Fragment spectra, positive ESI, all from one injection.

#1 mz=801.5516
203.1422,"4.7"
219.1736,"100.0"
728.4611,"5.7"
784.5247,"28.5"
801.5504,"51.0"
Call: Losses from the precursor: NH3 to 784.5247. [M+NH4]+ of C48H69N3O6; best candidate, uncertain: Irganox 3114, CC(C)(C)c1cc(Cn2c(=O)n(Cc3cc(C(C)(C)C)c(O)c(C(C)(C)C)c3)c(=O)n(Cc3cc(C(C)(C)C)c(O)c(C(C)(C)C)c3)c2=O)cc(C(C)(C)C)c1O. (p = 0.66). Eluted at 5.7 min.
Chance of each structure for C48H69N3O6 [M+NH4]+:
- 0.66 Irganox 3114, CC(C)(C)c1cc(Cn2c(=O)n(Cc3cc(C(C)(C)C)c(O)c(C(C)(C)C)c3)c(=O)n(Cc3cc(C(C)(C)C)c(O)c(C(C)(C)C)c3)c2=O)cc(C(C)(C)C)c1O
- 0.34 something else

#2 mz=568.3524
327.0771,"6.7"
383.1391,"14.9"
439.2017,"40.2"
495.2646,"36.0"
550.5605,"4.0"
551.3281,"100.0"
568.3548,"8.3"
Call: Likely formula C34H47O4P ([M+NH4]+, ion C34H51NO4P+). (p = 0.90). Eluted at 5.7 min.
Chance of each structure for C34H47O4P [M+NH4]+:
- 0.22 bis(2,4-ditert-butylphenyl) phenyl phosphate, CC(C)(C)c1ccc(OP(=O)(Oc2ccccc2)Oc2ccc(C(C)(C)C)cc2C(C)(C)C)c(C(C)(C)C)c1
- 0.12 CC(C)(C)c1ccc(OP(=O)(Oc2ccc(C(C)(C)C)cc2)Oc2ccc(C(C)(C)C)cc2C(C)(C)C)cc1 (in silico)
- 0.66 something else

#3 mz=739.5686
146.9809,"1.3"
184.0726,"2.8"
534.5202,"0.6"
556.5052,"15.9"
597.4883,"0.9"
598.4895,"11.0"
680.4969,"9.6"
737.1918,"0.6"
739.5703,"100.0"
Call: Losses from the precursor: C3H9N to 680.4969. Ion formula probably C40H81N2NaO6P+. This scan alone may not settle the call. (p = 0.72). Eluted at 5.8 min.

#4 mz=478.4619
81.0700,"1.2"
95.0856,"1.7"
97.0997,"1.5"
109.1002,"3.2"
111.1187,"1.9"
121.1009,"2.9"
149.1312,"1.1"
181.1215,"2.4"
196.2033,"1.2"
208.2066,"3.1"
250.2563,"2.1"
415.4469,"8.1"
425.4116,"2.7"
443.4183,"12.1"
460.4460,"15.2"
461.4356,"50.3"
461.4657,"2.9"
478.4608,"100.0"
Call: Losses from the precursor: NH3 to 461.4356. Ion formula probably C31H60NO2+. (p = 0.77). Eluted at 5.9 min.

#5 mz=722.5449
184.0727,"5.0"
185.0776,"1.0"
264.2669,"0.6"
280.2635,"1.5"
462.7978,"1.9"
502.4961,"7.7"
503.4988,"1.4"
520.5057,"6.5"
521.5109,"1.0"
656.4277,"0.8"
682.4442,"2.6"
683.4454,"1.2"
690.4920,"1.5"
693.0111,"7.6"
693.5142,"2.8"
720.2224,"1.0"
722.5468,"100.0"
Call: Ion formula probably C42H77NO6P+. This scan alone may not settle the call. Eluted at 5.9 min.

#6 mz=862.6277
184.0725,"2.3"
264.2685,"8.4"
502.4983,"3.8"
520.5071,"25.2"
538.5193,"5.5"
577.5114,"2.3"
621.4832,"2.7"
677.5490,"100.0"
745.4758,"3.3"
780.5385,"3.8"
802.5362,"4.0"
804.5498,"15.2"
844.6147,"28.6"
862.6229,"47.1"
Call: Losses from the precursor: H2O to 844.6147. The ion is C46H88NO13+. Eluted at 6.0 min.

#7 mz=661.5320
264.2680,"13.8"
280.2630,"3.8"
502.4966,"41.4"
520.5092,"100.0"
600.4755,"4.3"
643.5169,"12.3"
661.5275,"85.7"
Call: Losses from the precursor: C2H8NO4P to 520.5092. Ion formula probably C36H74N2O6P+. This scan alone may not settle the call. (p = 0.67). Eluted at 6.0 min.

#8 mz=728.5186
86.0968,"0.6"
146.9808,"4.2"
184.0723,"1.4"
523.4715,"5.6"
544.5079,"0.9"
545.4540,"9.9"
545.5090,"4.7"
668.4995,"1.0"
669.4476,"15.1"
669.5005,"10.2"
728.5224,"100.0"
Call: Ion formula probably C38H76NNaO8P+. This spectrum alone may not be enough to confirm it. (p = 0.68). Eluted at 6.1 min.

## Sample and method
Source: Homo sapiens
Treatment: oleic acid
Method: QTOF positive mode
Material: cells
Strain: Huh7 Lok cell line
Genotype: GCKR wild type overexpression
Dose: 200 uM
Time: 24 h
Medium: delipidated serum DMEM
Project: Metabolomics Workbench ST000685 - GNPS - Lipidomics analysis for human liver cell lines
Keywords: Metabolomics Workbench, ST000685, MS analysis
